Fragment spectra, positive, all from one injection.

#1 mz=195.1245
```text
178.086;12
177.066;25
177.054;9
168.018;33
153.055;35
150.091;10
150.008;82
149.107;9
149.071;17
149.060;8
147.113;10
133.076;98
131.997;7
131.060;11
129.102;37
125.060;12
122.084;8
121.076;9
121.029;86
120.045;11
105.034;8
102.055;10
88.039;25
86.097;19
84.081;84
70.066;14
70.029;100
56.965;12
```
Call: By mass alone: 149.107 C9H13N2+, 133.076 C8H9N2+, 121.076 C7H9N2+, 86.097 C5H12N+, 84.081 C5H10N+, 70.066 C4H8N+, 70.029 C3H4NO+. No formula scored well. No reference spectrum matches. tR 74 s.

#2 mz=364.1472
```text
364.145;9 C24H18N3O+ precursor
248.090;2
247.088;33 C16H11N2O+
234.111;5
233.108;100 C16H13N2+
232.100;46 C16H12N2+•
219.080;11 C16H11O+
216.143;4
215.104;4
189.103;6
188.071;9
187.109;19
187.043;4
184.060;3
180.066;3
171.099;4
171.077;32
169.086;3
154.050;5
153.091;13
150.058;5
143.071;6
134.060;3
132.045;16 C8H6NO+
109.029;7
105.034;5 C7H5O+
104.053;6
72.081;11
```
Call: Likely formula C24H17N3O ([M+H]+, ion C24H18N3O+). Class: Indoles and derivatives. Estimated probability 0.89. tR 73 s.

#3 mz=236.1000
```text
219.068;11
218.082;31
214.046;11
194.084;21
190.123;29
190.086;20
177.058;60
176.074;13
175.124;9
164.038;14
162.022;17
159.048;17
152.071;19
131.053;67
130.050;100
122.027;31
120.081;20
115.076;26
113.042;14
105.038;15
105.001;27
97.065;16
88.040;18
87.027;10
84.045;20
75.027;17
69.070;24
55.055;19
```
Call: By mass alone: 130.050 C5H8NO3+, 88.040 C3H6NO2+, 84.045 C4H6NO+, 69.070 C5H9+, 55.055 C4H7+. No formula scored well. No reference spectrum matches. tR 72 s.

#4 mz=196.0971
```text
196.096;46 C10H14NO3+ precursor
179.082;6
179.070;16 C10H11O3+ loss of NH3
178.086;17 C10H12NO2+ loss of H2O
177.066;6
168.102;5 C9H14NO2+ loss of CO
168.018;15
153.055;13 C8H9O3+ loss of C2H5N
151.087;14
151.075;12 C9H11O2+ loss of CH3NO
150.091;13 C9H12NO+ loss of CH2O2
150.066;15
150.008;38
149.071;5
137.060;9 C8H9O2+ loss of C2H5NO
133.076;25
131.997;4
129.102;14
121.029;100 C7H5O2+ loss of C3H9NO
111.044;5 C6H7O2+ loss of C4H7NO
95.060;10
93.070;4 C7H9+
88.039;9 C3H6NO2+
86.097;8
84.081;29 C5H10N+
70.065;7 C4H8N+
70.029;34 C3H4NO+
56.965;7
```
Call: Likely formula C10H13NO3 ([M+H]+, ion C10H14NO3+). Estimated probability 0.80. tR 72 s.

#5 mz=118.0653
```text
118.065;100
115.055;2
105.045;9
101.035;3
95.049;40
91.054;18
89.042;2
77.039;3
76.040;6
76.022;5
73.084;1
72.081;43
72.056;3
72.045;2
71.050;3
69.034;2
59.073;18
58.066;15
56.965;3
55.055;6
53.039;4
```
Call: Ion formula C8H8N+; adduct and structure open. tR 72 s.

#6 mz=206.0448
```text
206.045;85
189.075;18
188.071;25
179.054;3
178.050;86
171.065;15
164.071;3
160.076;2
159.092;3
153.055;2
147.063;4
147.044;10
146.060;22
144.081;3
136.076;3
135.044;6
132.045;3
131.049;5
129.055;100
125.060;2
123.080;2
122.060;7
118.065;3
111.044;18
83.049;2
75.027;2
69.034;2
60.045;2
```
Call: Likely formula C10H7NO4 ([M+H]+, ion C10H8NO4+). tR 74 s.

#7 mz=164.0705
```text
164.071;100 C9H10NO2+ precursor
149.047;4
147.081;3
147.044;36 C9H7O2+ loss of NH3
146.060;8 C9H8NO+ loss of H2O
137.096;8
137.060;4 C8H9O2+ loss of HCN
136.076;8 C8H10NO+ loss of CO
135.081;3
132.045;8 C8H6NO+ loss of CH4O
123.044;5 C7H7O2+ loss of C2H3N
122.060;8 C7H8NO+ loss of C2H2O
122.027;43
119.086;7
119.060;3
119.049;13 C8H7O+ loss of CH3NO
118.065;3 C8H8N+ loss of CH2O2
118.032;3
117.070;3
107.049;3 C7H7O+ loss of C2H3NO
106.037;8
105.070;4 C8H9+ loss of CHNO2
105.034;5 C7H5O+ loss of C2H5NO
105.001;6
95.049;5 C6H7O+ loss of C3H3NO
93.070;3 C7H9+ loss of C2HNO2
91.054;8 C7H7+ loss of C2H3NO2
76.022;20
```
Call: Ion formula C9H10NO2+; adduct and structure open. Estimated probability 0.98. tR 74 s.

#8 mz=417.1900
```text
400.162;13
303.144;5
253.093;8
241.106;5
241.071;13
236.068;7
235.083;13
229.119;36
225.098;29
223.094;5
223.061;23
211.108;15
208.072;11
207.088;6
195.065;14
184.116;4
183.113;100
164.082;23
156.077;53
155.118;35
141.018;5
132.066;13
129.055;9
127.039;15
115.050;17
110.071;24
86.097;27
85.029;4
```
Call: Neutral losses: NH3 to 400.162. By mass alone: 132.066 C5H10NO3+, 115.050 C4H7N2O2+, 86.097 C5H12N+. Formula candidates: C22H26N4NaO3+, score 0.12; C17H30N4O6P+, score 0.08. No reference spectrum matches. tR 74 s.

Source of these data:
Source: Homo sapiens
Mass spectrometer: Q Exactive
Method: C18 positive ESI, Q Exactive
Extract: methanol
Material: urine
Clinical group: healthy
Title: Amerindians UrbanizationGradient
